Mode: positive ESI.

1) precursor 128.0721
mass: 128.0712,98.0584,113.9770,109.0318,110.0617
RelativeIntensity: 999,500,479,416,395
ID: Best ion formula, uncertain: C6H10NO2+. This scan alone may not settle the call. Eluted at 68 s.

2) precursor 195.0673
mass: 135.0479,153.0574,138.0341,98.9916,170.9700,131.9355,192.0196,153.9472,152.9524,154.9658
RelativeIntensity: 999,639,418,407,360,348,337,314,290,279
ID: Composition C10H11O4+; not identified further. This scan alone may not settle the call. Eluted at 115 s.

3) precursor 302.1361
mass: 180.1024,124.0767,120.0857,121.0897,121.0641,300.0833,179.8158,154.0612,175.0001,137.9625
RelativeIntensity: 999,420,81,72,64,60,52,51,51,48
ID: C17H20NO4+; most likely C17H19NO4 as [M+H]+. No structure assigned. This scan alone may not settle the call. (p = 0.70). Eluted at 162 s.
Peaks: 180.1024 C10H14NO2+ (C7H6O2 lost); 124.0767 C7H10NO+ (C10H10O3 lost); 121.0641 C8H9O+ (C9H11NO3 lost)
Candidates for C17H19NO4 [M+H]+, with the chance of each: Dihydro-N-Caffeoyltyramine, O=C(CCc1ccc(O)c(O)c1)NCCc1ccc(O)cc1 23%; COc1cc(CC(=O)NCCc2ccc(O)cc2)ccc1O 7%; none of these 70%

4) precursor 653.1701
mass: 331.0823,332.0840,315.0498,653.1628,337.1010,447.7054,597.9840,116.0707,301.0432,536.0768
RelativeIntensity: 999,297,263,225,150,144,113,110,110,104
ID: Best ion formula, uncertain: C29H33O17+. (p = 0.64). Eluted at 183 s.
Peaks: 331.0823 C17H15O7+; 315.0498 C16H11O7+
Candidates for C29H32O17 [M+H]+, with the chance of each: Tricin 7-[rhamnosyl-(1->2)-galacturonide], COc1cc(-c2cc(=O)c3c(O)cc(OC4OC(C(=O)O)C(O)C(O)C4OC4OC(C)C(O)C(O)C4O)cc3o2)cc(OC)c1O 12%; COc1cc(-c2cc(=O)c3c(O)cc(OC4OC(C(=O)O)C(OC5OC(C)C(O)C(O)C5O)C(O)C4O)cc3o2)cc(OC)c1O 4%; none of these 84%

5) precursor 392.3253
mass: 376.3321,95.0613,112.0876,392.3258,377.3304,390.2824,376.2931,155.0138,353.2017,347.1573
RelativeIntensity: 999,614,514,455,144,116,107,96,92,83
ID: Best ion formula, uncertain: C23H42N3O2+. This scan alone may not settle the call. Eluted at 306 s.

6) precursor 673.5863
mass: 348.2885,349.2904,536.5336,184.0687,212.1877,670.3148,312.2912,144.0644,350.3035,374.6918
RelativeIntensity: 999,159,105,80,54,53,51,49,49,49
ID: Composition C40H78N2NaO4+; not identified further. This scan alone may not settle the call. (p = 0.90). Eluted at 409 s.
Peaks: 312.2912 C19H38NO2+

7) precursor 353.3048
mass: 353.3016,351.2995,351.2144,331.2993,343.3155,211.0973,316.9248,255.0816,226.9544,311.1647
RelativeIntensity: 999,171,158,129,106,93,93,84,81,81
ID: Best ion formula, uncertain: C22H41O3+. This scan alone may not settle the call. Eluted at 459 s.

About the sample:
Organism: Homo sapiens
Instrument: impact
Sample: material: feces; time: day 18; method: C18 reverse phase, ESI positive, Maxis Impact HD; extract: ethanol-water (9:1); clinical group: healthy
Study: Malawi Legume Study
